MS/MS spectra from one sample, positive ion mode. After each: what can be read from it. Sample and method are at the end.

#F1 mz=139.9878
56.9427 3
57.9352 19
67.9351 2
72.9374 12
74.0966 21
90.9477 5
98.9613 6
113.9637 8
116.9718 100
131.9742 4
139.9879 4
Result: Likely inorganic or metal-containing ion. Estimated probability 0.80. RT 8.4 min.

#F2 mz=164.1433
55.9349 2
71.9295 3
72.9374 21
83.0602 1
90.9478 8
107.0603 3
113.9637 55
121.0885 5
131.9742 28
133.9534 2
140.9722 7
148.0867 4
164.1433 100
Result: Likely inorganic or metal-containing ion. Estimated probability 0.80. RT 8.6 min.

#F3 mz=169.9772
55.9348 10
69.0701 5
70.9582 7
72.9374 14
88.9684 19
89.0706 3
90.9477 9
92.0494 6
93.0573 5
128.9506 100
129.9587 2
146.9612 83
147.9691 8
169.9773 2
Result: Likely inorganic or metal-containing ion. Estimated probability 0.80. RT 8.7 min.

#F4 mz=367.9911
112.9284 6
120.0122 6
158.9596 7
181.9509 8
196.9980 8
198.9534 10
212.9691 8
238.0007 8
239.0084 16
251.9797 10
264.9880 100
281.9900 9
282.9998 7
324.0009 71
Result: Likely iron adduct ion: FeC9H14NO11+. Estimated probability 0.80. RT 8.7 min.

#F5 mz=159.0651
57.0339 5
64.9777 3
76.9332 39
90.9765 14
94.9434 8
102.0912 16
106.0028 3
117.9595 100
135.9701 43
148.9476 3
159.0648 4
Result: Likely inorganic or metal-containing ion. Estimated probability 0.80. RT 8.4 min.

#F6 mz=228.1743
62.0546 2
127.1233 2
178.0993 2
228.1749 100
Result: Best ion formula, uncertain: C16H22N+. This scan alone may not settle the call. RT 8.8 min.

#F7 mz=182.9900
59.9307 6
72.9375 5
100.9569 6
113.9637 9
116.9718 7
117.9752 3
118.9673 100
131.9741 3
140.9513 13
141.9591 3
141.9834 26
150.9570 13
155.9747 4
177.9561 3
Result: Likely inorganic or metal-containing ion. Estimated probability 0.80. RT 8.4 min.

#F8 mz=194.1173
58.0656 22 C3H8N+
68.9429 3
107.0489 4 C7H7O+ (loss of C4H9NO)
111.9681 5
111.9843 2
129.9792 4
130.9663 5
135.0440 65 C8H7O2+ (loss of C3H9N)
136.0474 3
148.9770 11
194.1174 100 C11H16NO2+ (precursor)
Result: Ion formula C11H16NO2+; adduct and structure open. This scan alone may not settle the call. Estimated probability 0.97. RT 8.8 min.
Ranked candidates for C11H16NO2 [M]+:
(4-carboxyphenyl)methyl-trimethylazanium, C[N+](C)(C)Cc1ccc(C(=O)O)cc1, p=0.47
not listed, p=0.53

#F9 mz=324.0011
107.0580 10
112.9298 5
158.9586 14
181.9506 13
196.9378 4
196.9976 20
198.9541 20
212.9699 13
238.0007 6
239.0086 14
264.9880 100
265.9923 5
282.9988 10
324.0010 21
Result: Candidate ion formulas, none certain: C10H11ClF3KNO3+ (score 0.11, explains 73%). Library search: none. RT 8.9 min.

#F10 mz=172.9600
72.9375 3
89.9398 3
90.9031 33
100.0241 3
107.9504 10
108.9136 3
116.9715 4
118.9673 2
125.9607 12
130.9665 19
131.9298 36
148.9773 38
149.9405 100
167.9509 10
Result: Likely inorganic or metal-containing ion. Estimated probability 0.80. RT 8.4 min.

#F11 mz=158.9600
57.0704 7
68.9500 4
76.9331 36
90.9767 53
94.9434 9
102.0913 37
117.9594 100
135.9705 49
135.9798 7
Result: Likely inorganic or metal-containing ion. Estimated probability 0.80. RT 8.7 min.

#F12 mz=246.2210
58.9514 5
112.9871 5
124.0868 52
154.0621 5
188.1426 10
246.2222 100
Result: Best ion formula, uncertain: C17H28N+. RT 8.8 min.

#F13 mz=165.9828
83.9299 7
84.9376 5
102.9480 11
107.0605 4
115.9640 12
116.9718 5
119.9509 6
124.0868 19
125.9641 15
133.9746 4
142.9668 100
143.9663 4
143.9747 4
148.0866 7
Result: Likely inorganic or metal-containing ion. This scan alone may not settle the call. Estimated probability 0.78. RT 8.7 min.

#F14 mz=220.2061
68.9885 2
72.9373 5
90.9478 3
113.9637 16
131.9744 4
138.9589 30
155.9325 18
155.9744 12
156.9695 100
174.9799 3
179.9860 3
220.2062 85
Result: Likely inorganic or metal-containing ion. Estimated probability 0.80. RT 8.8 min.

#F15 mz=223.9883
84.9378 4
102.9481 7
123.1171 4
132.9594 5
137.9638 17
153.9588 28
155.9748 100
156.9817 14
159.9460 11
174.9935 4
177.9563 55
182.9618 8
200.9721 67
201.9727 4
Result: Likely inorganic or metal-containing ion. Estimated probability 0.80. RT 8.8 min.

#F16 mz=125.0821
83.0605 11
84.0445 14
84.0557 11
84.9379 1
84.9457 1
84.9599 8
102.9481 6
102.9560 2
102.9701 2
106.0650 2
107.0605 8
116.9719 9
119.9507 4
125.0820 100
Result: Small ions: 84.0557 C3H6N3+, 84.0445 C4H6NO+, 83.0605 C4H7N2+. Commonly read as 84.0445 (glutamate or glutamine fragment), though other structures fit. No confident formula. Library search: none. RT 8.7 min.

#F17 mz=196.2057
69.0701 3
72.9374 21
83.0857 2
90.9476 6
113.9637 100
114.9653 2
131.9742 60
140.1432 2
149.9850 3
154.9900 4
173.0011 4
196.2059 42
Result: Likely inorganic or metal-containing ion. Estimated probability 0.80. RT 8.8 min.

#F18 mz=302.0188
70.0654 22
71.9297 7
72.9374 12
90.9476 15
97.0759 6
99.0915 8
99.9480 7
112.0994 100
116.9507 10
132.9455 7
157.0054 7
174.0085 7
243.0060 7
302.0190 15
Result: Small ions: 99.0915 C5H11N2+, 97.0759 C5H9N2+, 70.0654 C4H8N+. Commonly read as 70.0654 (proline immonium), though other structures fit. No confident formula. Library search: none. RT 8.7 min.

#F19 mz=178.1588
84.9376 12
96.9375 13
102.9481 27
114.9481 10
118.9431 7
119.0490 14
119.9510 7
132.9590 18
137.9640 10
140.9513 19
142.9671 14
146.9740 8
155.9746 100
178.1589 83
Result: Likely inorganic or metal-containing ion. This scan alone may not settle the call. Estimated probability 0.78. RT 8.7 min.

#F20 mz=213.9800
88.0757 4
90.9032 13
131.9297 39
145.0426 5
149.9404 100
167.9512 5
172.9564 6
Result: Likely inorganic or metal-containing ion. Estimated probability 0.80. RT 8.4 min.

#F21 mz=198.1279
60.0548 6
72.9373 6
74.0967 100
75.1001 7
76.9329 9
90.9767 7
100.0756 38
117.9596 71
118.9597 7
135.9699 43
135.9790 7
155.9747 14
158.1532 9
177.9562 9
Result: Ion formula C14H16N+; adduct and structure open. This scan alone may not settle the call. Some main peaks are unassigned, so the spectrum may be mixed. RT 8.7 min.

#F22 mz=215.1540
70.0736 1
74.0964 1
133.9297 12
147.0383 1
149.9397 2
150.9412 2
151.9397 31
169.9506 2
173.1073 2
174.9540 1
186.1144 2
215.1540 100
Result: Likely inorganic or metal-containing ion. This scan alone may not settle the call. Estimated probability 0.78. RT 8.8 min.

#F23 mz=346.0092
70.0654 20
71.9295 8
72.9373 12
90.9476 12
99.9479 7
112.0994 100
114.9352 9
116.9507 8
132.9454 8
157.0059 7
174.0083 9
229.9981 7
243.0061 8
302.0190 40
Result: Likely iron adduct ion: FeC10H14N2O8+. Estimated probability 0.67. RT 8.7 min.

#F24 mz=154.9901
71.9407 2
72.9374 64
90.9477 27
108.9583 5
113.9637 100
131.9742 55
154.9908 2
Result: Likely inorganic or metal-containing ion. Estimated probability 0.80. RT 8.5 min.

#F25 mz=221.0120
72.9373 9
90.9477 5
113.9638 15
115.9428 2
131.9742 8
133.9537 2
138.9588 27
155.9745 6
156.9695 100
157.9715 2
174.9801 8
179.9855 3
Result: Likely inorganic or metal-containing ion. Estimated probability 0.80. RT 8.5 min.

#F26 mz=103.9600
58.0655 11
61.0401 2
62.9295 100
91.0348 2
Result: Likely inorganic or metal-containing ion. This scan alone may not settle the call. Estimated probability 0.78. RT 8.4 min.

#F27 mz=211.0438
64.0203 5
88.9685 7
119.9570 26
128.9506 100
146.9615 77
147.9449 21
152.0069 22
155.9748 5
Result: Likely inorganic or metal-containing ion. Estimated probability 0.80. RT 8.4 min.

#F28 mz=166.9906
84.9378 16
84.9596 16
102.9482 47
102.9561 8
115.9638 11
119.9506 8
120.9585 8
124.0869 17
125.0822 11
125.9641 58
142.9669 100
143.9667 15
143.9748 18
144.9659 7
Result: Likely inorganic or metal-containing ion. Estimated probability 0.80. RT 8.7 min.

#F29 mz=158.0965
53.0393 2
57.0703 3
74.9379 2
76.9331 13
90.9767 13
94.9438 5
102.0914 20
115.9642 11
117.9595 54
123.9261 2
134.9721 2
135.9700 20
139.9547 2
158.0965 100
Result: Likely inorganic or metal-containing ion. Estimated probability 0.80. RT 8.5 min.

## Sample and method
Sample origin: Rattus norvegicus
Instrument: Q Exactive
Preparation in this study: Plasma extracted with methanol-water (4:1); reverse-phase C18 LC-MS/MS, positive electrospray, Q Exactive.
Time: day 60
Light cycle: normal light-dark
Latitude and longitude as deposited: 40.10 N, 102.50 W
Treatment: prebiotic diet
Method: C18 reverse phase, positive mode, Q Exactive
Extract: methanol-water (4:1)
Strain: Sprague-Dawley
Material: blood plasma
Dataset: ONR Primary - Rat - plasma
